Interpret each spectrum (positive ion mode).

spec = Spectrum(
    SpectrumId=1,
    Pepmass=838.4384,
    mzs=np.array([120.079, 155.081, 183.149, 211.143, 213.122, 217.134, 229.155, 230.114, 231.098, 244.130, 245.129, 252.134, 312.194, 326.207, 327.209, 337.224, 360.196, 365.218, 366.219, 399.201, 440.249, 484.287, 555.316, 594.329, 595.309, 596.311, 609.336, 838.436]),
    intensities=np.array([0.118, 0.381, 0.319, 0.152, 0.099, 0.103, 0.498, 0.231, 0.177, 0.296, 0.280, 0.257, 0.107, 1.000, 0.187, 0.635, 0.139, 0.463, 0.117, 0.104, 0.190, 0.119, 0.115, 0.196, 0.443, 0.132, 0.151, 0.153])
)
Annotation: C41H60N9O10+; most likely C41H59N9O10 as [M+H]+. No structure assigned. This scan alone may not settle the call. RT 318 s.
Ranked candidates for C41H59N9O10 [M+H]+: CCC(C)C(NC(=O)C1CCCN1C(=O)CNC(=O)C1CCCN1C(=O)C(Cc1ccccc1)NC(=O)C1CCCN1)C(=O)N1CCCC1C(=O)NC(CC(N)=O)C(=O)O (0.42); CC(C)CC(NC(=O)C1CCCN1C(=O)CNC(=O)C1CCCN1C(=O)C(Cc1ccccc1)NC(=O)C1CCCN1)C(=O)N1CCCC1C(=O)NC(CC(N)=O)C(=O)O (in silico) (0.04); something else (0.54)
Assigned peaks: 155.081: C7H11N2O2+; 183.149: C10H19N2O+; 211.143: C11H19N2O2+; 213.122: C10H17N2O3+; 217.134: C13H17N2O+; 838.436: C41H60N9O10+ (precursor)

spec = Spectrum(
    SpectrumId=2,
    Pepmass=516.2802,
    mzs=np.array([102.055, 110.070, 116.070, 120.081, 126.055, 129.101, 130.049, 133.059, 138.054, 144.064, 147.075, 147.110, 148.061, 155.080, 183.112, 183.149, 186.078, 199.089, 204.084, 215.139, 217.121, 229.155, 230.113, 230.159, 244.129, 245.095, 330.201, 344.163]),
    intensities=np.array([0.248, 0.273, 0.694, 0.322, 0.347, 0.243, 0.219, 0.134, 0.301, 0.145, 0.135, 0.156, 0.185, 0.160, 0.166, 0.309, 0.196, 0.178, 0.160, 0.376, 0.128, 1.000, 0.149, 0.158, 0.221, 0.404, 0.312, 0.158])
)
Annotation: Ion formula probably C26H38N5O6+. RT 318 s.
Assigned peaks: 102.055: C4H8NO2+; 110.070: C5H8N3+; 116.070: C5H10NO2+; 126.055: C6H8NO2+; 129.101: C6H13N2O+; 130.049: C5H8NO3+; 133.059: C4H9N2O3+; 138.054: C7H8NO2+; 144.064: C6H10NO3+; 147.075: C5H11N2O3+; 155.080: C7H11N2O2+; 183.112: C9H15N2O2+; 183.149: C10H19N2O+; 215.139: C10H19N2O3+; 217.121: C14H17O2+; 245.095: C18H13O+; 344.163: C23H22NO2+

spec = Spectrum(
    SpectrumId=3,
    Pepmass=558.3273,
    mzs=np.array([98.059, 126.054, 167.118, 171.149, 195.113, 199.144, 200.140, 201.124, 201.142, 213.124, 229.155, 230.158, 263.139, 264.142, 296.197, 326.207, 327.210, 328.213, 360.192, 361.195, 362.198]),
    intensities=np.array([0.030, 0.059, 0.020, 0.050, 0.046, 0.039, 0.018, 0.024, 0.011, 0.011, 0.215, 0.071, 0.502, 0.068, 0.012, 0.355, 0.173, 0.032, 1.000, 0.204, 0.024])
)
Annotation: Tentatively CC(C)C(N)C(=O)NC(C(=O)N1CCCC1C(=O)N1CCCC1C(=O)NC(Cc1ccccc1)C(=O)O)C(C)C or a related isomer (C29H43N5O6, [M+H]+). RT 319 s.
Ranked candidates for C29H43N5O6 [M+H]+: CC(C)C(N)C(=O)NC(C(=O)N1CCCC1C(=O)N1CCCC1C(=O)NC(Cc1ccccc1)C(=O)O)C(C)C (0.67); something else (0.33)
Assigned peaks: 126.054: C6H8NO2+; 171.149: C9H19N2O+; 195.113: C10H15N2O2+; 360.192: C19H26N3O4+

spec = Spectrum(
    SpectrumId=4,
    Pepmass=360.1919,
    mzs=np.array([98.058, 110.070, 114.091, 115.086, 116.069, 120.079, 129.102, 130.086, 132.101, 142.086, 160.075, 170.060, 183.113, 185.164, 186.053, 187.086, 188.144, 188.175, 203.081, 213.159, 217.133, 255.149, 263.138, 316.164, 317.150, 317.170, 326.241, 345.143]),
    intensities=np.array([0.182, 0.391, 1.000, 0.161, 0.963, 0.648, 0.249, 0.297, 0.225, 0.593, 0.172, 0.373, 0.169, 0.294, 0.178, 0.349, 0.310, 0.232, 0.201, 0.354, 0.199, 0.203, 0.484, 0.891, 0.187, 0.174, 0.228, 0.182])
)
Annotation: By mass alone: 116.069 C5H10NO2+, 115.086 C5H11N2O+. RT 320 s.

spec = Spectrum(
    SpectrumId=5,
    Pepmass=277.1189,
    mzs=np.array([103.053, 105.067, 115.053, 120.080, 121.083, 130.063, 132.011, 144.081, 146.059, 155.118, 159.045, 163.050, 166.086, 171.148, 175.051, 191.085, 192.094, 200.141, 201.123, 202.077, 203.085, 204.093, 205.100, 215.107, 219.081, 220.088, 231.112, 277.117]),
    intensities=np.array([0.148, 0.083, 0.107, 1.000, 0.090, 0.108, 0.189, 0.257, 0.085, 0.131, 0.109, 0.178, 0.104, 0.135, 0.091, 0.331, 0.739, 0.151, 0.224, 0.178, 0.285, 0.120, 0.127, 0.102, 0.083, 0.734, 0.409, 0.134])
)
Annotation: Mass differences fit CH2O2 to 231.112. RT 322 s.

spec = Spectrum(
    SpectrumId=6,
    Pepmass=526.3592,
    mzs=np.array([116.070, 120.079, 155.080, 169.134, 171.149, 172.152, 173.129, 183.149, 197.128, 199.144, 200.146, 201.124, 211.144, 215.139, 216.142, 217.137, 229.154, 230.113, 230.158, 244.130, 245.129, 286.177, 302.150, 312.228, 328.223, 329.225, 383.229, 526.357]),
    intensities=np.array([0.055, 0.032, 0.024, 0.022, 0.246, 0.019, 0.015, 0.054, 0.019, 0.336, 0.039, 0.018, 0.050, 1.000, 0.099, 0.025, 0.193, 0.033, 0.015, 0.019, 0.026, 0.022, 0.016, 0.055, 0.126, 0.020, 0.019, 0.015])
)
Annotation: C26H48N5O6+; most likely C26H47N5O6 as [M+H]+. No structure assigned. RT 325 s.
Assigned peaks: 116.070: C5H10NO2+; 171.149: C9H19N2O+; 183.149: C10H19N2O+; 199.144: C10H19N2O2+; 215.139: C10H19N2O3+; 312.228: C16H30N3O3+; 328.223: C16H30N3O4+; 526.357: C26H48N5O6+ (precursor)

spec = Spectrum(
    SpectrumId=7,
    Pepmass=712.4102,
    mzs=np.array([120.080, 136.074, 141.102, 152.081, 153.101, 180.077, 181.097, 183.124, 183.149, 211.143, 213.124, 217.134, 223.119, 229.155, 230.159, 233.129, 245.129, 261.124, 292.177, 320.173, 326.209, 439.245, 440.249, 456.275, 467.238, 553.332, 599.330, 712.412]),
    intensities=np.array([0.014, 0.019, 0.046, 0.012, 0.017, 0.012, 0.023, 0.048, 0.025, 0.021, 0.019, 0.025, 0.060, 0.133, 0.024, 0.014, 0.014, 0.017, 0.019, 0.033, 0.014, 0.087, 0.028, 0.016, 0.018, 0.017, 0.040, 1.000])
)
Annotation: Ion formula probably C35H54N9O7+. RT 327 s.
Assigned peaks: 136.074: C8H10NO+; 141.102: C7H13N2O+; 152.081: C7H10N3O+; 153.101: C8H13N2O+; 180.077: C8H10N3O2+; 181.097: C9H13N2O2+; 183.124: C8H15N4O+; 183.149: C10H19N2O+; 211.143: C11H19N2O2+; 217.134: C13H17N2O+; 712.412: C35H54N9O7+ (precursor)

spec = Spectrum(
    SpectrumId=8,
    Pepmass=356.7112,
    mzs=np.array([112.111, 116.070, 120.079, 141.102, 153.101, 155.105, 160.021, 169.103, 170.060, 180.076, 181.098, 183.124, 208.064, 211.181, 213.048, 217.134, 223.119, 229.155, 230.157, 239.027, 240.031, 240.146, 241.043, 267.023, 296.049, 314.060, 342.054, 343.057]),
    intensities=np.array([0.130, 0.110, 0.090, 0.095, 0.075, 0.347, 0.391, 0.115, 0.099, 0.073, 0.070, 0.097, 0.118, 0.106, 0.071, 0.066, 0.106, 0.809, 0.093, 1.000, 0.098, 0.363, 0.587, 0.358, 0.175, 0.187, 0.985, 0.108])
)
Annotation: By mass alone: 116.070 C5H10NO2+, 112.111 C7H14N+. RT 328 s.

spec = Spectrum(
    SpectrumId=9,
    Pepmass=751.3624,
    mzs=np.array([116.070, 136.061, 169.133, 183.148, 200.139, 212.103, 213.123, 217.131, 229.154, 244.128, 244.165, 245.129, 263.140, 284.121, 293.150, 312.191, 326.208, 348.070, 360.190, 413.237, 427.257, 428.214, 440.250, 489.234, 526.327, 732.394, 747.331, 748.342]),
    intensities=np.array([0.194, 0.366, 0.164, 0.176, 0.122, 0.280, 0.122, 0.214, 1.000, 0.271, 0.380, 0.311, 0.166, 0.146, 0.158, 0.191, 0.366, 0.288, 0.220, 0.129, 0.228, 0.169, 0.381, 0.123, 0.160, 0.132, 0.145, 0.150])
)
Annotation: Tentatively CC(C)C(NC(=O)C1CCCN1C(=O)C(N)Cc1ccc(O)cc1)C(=O)NC(CCC(=O)O)C(=O)N1CCCC1C(=O)NC(Cc1ccccc1)C(=O)O or a related isomer (C38H50N6O10, [M+H]+). This scan alone may not settle the call. RT 328 s.
Ranked candidates for C38H50N6O10 [M+H]+: CC(C)C(NC(=O)C1CCCN1C(=O)C(N)Cc1ccc(O)cc1)C(=O)NC(CCC(=O)O)C(=O)N1CCCC1C(=O)NC(Cc1ccccc1)C(=O)O (0.69); something else (0.31)
Assigned peaks: 116.070: C5H10NO2+; 169.133: C9H17N2O+; 183.148: C10H19N2O+; 200.139: C9H18N3O2+; 213.123: C10H17N2O3+; 217.131: C13H17N2O+; 229.154: C11H21N2O3+; 244.128: C10H18N3O4+; 244.165: C11H22N3O3+

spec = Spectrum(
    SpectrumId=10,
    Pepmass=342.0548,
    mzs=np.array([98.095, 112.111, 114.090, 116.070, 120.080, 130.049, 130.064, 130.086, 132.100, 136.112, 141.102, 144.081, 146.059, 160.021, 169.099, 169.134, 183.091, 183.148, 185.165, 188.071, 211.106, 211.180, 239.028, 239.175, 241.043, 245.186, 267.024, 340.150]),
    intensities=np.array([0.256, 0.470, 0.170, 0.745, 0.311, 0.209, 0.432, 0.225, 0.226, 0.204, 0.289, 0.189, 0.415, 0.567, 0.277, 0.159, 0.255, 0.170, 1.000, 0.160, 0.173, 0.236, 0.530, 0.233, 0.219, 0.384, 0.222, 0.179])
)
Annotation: Ion formula probably C16H12N3O4S+. This scan alone may not settle the call. RT 331 s.

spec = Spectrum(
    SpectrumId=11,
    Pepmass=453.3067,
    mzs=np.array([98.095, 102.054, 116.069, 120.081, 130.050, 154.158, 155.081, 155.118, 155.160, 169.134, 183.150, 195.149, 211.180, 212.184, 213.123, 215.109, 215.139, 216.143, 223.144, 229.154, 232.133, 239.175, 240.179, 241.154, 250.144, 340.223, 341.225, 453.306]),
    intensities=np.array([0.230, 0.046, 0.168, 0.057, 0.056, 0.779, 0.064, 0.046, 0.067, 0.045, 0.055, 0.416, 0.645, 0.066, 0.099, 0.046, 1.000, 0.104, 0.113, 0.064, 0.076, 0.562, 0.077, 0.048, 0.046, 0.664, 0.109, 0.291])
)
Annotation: C23H41N4O5+; most likely C23H40N4O5 as [M+H]+. No structure assigned. RT 332 s.
Assigned peaks: 98.095: C6H12N+; 102.054: C4H8NO2+; 116.069: C5H10NO2+; 130.050: C5H8NO3+; 154.158: C10H20N+; 155.081: C7H11N2O2+; 155.118: C8H15N2O+; 169.134: C9H17N2O+; 195.149: C11H19N2O+; 211.180: C12H23N2O+; 213.123: C10H17N2O3+; 215.139: C10H19N2O3+; 223.144: C12H19N2O2+; 229.154: C11H21N2O3+; 232.133: C14H18NO2+; 239.175: C13H23N2O2+; 241.154: C12H21N2O3+; 250.144: C14H20NO3+; 453.306: C23H41N4O5+ (precursor)

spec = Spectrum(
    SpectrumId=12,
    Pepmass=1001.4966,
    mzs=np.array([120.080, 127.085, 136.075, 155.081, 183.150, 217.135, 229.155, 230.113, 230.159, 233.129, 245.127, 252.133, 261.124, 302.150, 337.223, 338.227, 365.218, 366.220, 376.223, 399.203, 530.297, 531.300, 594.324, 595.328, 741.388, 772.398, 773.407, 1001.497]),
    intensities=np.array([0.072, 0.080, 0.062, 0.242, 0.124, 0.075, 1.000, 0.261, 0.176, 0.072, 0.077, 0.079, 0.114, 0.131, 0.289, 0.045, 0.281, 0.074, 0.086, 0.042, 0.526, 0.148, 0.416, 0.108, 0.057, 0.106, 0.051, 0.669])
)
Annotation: C50H69N10O12+; most likely C50H68N10O12 as [M+H]+. No structure assigned. RT 338 s.
Assigned peaks: 127.085: C6H11N2O+; 136.075: C8H10NO+; 155.081: C7H11N2O2+; 183.150: C10H19N2O+; 252.133: C12H18N3O3+; 1001.497: C50H69N10O12+ (precursor)

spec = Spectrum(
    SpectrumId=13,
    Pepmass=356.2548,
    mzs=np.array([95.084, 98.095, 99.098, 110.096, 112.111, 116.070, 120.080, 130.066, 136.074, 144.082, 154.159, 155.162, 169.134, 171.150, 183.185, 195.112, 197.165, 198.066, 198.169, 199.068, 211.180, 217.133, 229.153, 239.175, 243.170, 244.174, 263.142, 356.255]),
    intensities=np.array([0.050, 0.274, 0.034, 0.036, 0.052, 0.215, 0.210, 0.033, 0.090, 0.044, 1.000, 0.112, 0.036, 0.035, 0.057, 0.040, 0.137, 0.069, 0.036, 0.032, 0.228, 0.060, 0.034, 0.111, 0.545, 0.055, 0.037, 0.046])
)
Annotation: Ion formula probably C18H34N3O4+. Likely class: Carboxylic acids and derivatives. This scan alone may not settle the call. RT 341 s.
Assigned peaks: 95.084: C7H11+; 98.095: C6H12N+; 112.111: C7H14N+; 116.070: C5H10NO2+; 136.074: C8H10NO+; 154.159: C10H20N+; 183.185: C11H23N2+; 195.112: C10H15N2O2+; 197.165: C11H21N2O+; 211.180: C12H23N2O+; 239.175: C13H23N2O2+; 243.170: C12H23N2O3+; 356.255: C18H34N3O4+ (precursor)

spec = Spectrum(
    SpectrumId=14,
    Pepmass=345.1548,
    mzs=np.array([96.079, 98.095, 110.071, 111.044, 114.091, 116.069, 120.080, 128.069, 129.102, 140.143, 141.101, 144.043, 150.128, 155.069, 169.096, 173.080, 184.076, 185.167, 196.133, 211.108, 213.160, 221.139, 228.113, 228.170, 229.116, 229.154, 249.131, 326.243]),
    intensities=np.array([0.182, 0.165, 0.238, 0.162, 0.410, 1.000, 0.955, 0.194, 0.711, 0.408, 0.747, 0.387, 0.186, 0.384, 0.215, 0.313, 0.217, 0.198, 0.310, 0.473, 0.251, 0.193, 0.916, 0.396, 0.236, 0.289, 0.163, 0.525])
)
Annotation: By mass alone: 150.128 C10H16N+, 140.143 C9H18N+, 116.069 C5H10NO2+, 98.095 C6H12N+. RT 343 s.

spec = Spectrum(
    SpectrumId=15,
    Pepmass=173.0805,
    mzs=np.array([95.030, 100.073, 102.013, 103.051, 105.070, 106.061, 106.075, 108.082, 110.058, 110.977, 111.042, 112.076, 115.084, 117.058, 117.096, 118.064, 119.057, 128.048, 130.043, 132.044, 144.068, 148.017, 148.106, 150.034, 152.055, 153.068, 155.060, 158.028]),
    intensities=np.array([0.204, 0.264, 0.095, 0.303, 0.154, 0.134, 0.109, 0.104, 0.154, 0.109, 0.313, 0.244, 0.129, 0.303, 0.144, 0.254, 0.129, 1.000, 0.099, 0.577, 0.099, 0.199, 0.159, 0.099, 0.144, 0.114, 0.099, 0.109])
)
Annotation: Ion formula probably C8H13O4+. This scan alone may not settle the call. Much of the strong signal is not assigned to this ion. RT 344 s.

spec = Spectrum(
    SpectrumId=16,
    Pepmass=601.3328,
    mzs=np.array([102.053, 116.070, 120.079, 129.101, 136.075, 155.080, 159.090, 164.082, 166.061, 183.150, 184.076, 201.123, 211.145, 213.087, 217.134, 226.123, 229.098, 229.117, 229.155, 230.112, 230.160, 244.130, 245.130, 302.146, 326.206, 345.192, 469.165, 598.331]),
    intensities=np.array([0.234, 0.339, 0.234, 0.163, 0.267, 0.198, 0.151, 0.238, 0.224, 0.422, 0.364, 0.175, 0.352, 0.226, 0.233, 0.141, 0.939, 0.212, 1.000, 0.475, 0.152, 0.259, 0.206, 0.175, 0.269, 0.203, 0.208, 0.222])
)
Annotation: By mass alone: 116.070 C5H10NO2+, 102.053 C4H8NO2+. RT 345 s.

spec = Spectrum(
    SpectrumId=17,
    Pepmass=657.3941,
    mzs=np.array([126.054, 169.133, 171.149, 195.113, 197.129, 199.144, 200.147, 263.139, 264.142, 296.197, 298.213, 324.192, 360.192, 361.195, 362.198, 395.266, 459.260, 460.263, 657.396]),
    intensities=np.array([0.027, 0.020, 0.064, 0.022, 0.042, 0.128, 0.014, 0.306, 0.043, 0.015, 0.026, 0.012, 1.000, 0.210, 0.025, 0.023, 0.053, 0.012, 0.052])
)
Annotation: [M+H]+ of C34H52N6O7; probably CC(C)C(N)C(=O)NC(C(=O)NC(C(=O)N1CCCC1C(=O)N1CCCC1C(=O)NC(Cc1ccccc1)C(=O)O)C(C)C)C(C)C or a near isomer. RT 346 s.
Ranked candidates for C34H52N6O7 [M+H]+: CC(C)C(N)C(=O)NC(C(=O)NC(C(=O)N1CCCC1C(=O)N1CCCC1C(=O)NC(Cc1ccccc1)C(=O)O)C(C)C)C(C)C (0.72); something else (0.28)
Assigned peaks: 171.149: C9H19N2O+; 197.129: C10H17N2O2+; 199.144: C10H19N2O2+; 459.260: C24H35N4O5+; 657.396: C34H53N6O7+ (precursor)

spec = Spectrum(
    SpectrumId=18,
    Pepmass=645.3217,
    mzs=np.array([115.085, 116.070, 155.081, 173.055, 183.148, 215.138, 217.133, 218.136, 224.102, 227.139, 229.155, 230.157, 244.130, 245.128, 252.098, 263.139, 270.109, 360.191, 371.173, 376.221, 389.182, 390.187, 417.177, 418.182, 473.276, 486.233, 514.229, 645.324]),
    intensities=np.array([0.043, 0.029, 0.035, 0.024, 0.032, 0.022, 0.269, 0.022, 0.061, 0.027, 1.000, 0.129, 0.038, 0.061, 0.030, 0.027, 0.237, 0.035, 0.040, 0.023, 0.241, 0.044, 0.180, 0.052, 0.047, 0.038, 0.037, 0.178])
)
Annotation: No annotation. RT 347 s.

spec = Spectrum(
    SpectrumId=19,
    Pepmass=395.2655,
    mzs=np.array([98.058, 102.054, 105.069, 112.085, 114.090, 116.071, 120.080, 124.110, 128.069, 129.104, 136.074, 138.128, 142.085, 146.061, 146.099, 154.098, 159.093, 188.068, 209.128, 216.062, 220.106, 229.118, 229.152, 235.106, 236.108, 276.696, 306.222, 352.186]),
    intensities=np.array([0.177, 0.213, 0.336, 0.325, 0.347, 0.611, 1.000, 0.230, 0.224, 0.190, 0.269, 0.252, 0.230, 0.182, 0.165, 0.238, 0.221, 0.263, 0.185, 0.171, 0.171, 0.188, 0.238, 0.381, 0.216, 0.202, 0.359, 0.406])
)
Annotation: By mass alone: 138.128 C9H16N+, 116.071 C5H10NO2+, 102.054 C4H8NO2+. RT 349 s.

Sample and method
Species: Photorhabdus or Xenorhabdus
MS platform: impact
Preparation in this study: Bacterial cultures grown in two media, extracted with methanol, analysed by LC-MS/MS on a Bruker impact qTOF.
Sample metadata: extract: methanol; material: bacterial culture extract; method: Bruker impact qTOF LC-MS/MS
Title: PhotoXeno Thai screen
Tags: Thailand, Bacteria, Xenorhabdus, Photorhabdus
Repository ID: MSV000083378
